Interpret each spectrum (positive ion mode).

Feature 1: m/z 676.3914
(81.0704,416)[C6H9+] (149.1324,377)[C11H17+] (193.1221,549)[C12H17O2+] (211.1330,681)[C12H19O3+] (267.1594,461)[C15H23O4+] (269.1746,960)[C15H25O4+] (285.1695,473)[C15H25O5+] (461.2892,583) (479.2999,999)[C27H43O7+ loss of C6H15NO6] (480.3029,366)
ID: Tentatively the lipid MGDG 24:4;O3 (C33H54O13, [M+NH4]+). Eluted at 260 s.

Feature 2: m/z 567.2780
(203.0563,25)[C8H11O6+] (259.0836,28) (331.1076,38) (405.2329,28) (455.1966,27) (469.2039,110)[C21H34NaO10+ loss of C6H10O] (470.2164,31) (549.2665,418)[C27H42NaO10+ loss of H2O] (550.2704,164) (567.2771,999)[precursor]
ID: C27H44NaO11+; most likely C27H44O11 as [M+Na]+. No structure assigned. Eluted at 262 s.

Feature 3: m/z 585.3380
(81.0712,125) (84.0821,92) (102.0929,92) (123.1170,331)[C9H15+] (159.0651,224)[C7H11O4+] (184.0736,208)[C9H12O4+•] (202.1072,164)[C9H16NO4+] (216.1230,999)[C10H18NO4+] (371.2177,192)[C18H31N2O6+] (585.3323,420)
ID: Best ion formula, uncertain: C29H49N2O10+. Eluted at 262 s.

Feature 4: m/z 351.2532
(93.0703,426)[C7H9+] (105.0714,339) (119.0856,396)[C9H11+] (121.1014,397) (133.1011,445)[C10H13+] (147.1168,466)[C11H15+] (161.1323,357)[C12H17+ loss of C9H18O4] (241.1945,345) (259.2054,999)[C18H27O+ loss of C3H8O3] (351.2533,375)[precursor]
ID: C21H35O4+; most likely C21H34O4 as [M+H]+. No structure assigned. Eluted at 263 s.

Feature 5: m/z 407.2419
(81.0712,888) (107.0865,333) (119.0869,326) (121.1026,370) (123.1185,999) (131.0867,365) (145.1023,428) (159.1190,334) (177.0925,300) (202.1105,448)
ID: Best ion formula, uncertain: C23H35O6+. This scan alone may not settle the call. Eluted at 263 s.

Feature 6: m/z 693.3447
(79.0556,26) (81.0704,35)[C6H9+] (85.0299,30) (93.0713,34) (147.1189,29) (465.2092,163)[C22H34NaO9+] (466.2127,54) (469.2043,166)[C21H34NaO10+] (470.2077,52) (693.3449,999)[precursor]
ID: C34H54NaO13+; most likely C34H54O13 as [M+Na]+. No structure assigned. This ion alone may not settle the call. Eluted at 264 s.

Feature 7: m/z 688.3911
(93.0704,388)[C7H9+] (147.1167,512)[C11H15+] (193.1225,497)[C12H17O2+] (211.1328,504)[C12H19O3+] (267.1590,490)[C15H23O4+] (281.1742,798)[C16H25O4+] (285.1694,385)[C15H25O5+] (473.2891,999) (474.2936,402) (491.3010,650)[C28H43O7+ loss of C6H15NO6]
ID: Ion formula C34H58NO13+; adduct and structure open. Eluted at 265 s.

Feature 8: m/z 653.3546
(81.0341,430)[C5H5O+] (137.0616,395) (147.0439,999)[C9H7O2+] (147.1168,444)[C11H15+] (193.1224,416)[C12H17O2+] (211.1326,460)[C12H19O3+] (281.1745,577)[C16H25O4+] (355.0805,559) (473.2896,632)[C28H41O6+ loss of C6H12O6] (491.1339,432)
ID: Best ion formula, uncertain: C34H53O12+. Eluted at 265 s.

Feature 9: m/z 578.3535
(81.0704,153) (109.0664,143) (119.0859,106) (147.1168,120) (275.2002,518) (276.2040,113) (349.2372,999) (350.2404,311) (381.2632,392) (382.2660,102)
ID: C28H52NO11+; most likely C28H48O11 as [M+NH4]+. No structure assigned. Eluted at 265 s.

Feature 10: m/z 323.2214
(81.0713,241) (97.1027,214) (105.0715,118) (111.0444,999)[C6H7O2+] (125.0978,185) (137.0961,744)[C9H13O+ loss of C10H18O3] (165.0911,119)[C10H13O2+ loss of C9H18O2] (189.1123,142)[C9H17O4+ loss of C10H14] (273.1846,228)[C18H25O2+ loss of CH6O2] (291.1951,334)[C18H27O3+ loss of CH4O]
ID: Tentatively the lipid FA 18:4;O2 methyl ester (C19H30O4, [M+H]+). Eluted at 267 s.

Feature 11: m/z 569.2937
(259.0830,32) (321.1727,26) (471.2285,34) (483.1227,34) (483.2200,999)[C22H36NaO10+ loss of C5H10O] (484.2231,290) (485.2254,49) (551.2811,62) (552.2983,27) (569.2934,123)[precursor]
ID: C27H46NaO11+; most likely C27H46O11 as [M+Na]+. No structure assigned. This ion alone may not settle the call. Eluted at 267 s.

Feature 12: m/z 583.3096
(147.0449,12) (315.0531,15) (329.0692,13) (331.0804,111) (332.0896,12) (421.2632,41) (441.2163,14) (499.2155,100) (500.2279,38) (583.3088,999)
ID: Best ion formula, uncertain: C28H48NaO11+. This ion alone may not settle the call. Eluted at 270 s.

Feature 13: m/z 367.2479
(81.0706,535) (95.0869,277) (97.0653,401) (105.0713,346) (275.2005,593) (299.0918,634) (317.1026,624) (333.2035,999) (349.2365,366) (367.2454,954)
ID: By mass alone: 97.0653 C6H9O+, 81.0706 C6H9+. Eluted at 271 s.

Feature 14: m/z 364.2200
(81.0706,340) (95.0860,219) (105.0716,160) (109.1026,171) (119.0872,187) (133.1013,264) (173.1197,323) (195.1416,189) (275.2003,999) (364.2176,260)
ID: By mass alone: 133.1013 C10H13+, 95.0860 C7H11+, 81.0706 C6H9+. Eluted at 272 s.

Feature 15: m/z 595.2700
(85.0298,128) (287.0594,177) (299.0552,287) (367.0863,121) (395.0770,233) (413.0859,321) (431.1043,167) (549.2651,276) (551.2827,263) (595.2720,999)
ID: Losses from the precursor: CO2 to 551.2827, CH2O2 to 549.2651. Eluted at 273 s.

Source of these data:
Species: Zea mays
Acquired on: Q-Exactive
Method: Q-Exactive LC-MS/MS
Health: healthy
Project: 3D-Maize I
MassIVE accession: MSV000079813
